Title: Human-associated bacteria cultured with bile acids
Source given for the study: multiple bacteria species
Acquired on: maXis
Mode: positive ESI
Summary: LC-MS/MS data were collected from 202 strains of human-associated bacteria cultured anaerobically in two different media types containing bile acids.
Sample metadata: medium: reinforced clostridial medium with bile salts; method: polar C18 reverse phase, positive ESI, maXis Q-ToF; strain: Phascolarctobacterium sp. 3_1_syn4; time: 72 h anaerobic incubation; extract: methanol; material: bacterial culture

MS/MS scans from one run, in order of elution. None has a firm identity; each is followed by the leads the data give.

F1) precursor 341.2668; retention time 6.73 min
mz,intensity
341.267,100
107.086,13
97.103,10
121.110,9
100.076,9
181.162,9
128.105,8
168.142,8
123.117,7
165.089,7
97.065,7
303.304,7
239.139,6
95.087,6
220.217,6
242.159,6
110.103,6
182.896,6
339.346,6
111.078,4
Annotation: Ion formula probably C20H37O4+. A better scan would help confirm this.

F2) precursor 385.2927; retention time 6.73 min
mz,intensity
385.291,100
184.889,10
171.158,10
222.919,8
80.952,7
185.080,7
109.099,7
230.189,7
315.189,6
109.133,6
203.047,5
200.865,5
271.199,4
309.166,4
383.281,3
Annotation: Reads as siloxane background ion. A better scan would help confirm this.

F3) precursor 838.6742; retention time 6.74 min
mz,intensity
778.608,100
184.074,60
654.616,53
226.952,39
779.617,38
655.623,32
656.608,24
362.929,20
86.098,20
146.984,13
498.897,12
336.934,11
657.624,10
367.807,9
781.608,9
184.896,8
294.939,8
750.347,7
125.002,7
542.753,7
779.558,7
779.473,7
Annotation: Ion formula probably C46H94N3NaO6P+. Another ion of the same compound would help confirm this.
Peak assignments: m/z 146.984 C4H4O4P+; m/z 778.608 C44H86NNaO6P+ (loss of C2H8N2)

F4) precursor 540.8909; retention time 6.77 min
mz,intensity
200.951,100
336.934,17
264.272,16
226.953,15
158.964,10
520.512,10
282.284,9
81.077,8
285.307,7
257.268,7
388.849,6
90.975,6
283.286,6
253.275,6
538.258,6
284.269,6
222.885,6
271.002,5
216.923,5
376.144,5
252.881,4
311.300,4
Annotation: Reads as inorganic or metal-containing ion. A better scan would help confirm this.

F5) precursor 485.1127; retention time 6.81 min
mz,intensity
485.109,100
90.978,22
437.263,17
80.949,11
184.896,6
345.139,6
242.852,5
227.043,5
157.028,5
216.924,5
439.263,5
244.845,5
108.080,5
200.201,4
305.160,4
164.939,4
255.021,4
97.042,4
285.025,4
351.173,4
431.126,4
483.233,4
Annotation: Ion formula probably C23H21F3N2NaO3S+. Another ion of the same compound would help confirm this.

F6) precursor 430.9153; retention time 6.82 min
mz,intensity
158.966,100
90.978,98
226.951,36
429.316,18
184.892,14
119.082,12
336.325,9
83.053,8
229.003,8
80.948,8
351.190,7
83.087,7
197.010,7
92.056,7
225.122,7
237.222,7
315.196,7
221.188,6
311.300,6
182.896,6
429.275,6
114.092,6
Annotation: Reads as inorganic or metal-containing ion.

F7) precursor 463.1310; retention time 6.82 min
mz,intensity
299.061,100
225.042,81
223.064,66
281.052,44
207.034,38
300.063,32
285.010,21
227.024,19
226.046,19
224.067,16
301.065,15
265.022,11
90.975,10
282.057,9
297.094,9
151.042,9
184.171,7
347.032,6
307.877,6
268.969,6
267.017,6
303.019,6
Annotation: Formula: undetermined. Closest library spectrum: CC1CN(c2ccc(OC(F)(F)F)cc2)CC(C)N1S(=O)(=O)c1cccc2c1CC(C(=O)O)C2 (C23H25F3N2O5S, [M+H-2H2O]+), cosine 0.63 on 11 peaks; too weak to name it.

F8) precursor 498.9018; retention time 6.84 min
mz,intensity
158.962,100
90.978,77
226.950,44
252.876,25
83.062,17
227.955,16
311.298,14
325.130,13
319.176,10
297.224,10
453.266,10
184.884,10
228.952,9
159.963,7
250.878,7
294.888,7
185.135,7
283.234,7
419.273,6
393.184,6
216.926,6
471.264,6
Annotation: Reads as inorganic or metal-containing ion.

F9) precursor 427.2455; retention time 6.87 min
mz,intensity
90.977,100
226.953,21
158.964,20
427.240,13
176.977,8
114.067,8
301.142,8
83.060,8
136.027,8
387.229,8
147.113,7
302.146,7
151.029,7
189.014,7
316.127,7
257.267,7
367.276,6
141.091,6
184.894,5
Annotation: Ion formula probably C24H36NaO5+. A better scan would help confirm this. Much of the strong signal is not assigned to this ion.

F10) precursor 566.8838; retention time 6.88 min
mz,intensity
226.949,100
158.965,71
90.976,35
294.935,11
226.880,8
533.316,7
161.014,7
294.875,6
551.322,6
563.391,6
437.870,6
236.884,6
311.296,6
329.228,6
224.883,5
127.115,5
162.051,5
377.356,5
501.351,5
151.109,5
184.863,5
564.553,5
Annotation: Reads as inorganic or metal-containing ion.

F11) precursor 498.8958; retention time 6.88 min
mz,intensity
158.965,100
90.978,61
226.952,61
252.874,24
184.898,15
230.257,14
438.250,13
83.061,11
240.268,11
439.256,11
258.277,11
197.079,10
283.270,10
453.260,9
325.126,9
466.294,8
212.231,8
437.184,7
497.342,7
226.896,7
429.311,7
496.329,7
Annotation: Reads as inorganic or metal-containing ion. A better scan would help confirm this.

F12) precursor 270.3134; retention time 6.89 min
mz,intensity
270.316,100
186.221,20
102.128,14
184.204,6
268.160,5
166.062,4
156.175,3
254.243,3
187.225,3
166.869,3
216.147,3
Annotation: Formula: undetermined. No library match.

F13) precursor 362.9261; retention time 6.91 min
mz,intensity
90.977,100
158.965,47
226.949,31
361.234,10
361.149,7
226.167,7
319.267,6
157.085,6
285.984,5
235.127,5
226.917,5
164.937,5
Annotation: Reads as inorganic or metal-containing ion.

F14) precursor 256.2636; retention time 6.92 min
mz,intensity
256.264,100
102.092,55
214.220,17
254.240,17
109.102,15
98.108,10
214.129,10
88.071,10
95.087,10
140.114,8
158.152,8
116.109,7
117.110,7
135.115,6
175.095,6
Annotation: Likely formula C16H33NO ([M+H]+, ion C16H34NO+).

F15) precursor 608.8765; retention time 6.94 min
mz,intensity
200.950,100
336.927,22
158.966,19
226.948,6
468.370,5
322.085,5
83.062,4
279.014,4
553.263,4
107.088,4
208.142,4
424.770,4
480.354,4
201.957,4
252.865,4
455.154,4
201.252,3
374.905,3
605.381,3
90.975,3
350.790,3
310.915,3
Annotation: Reads as inorganic or metal-containing ion.
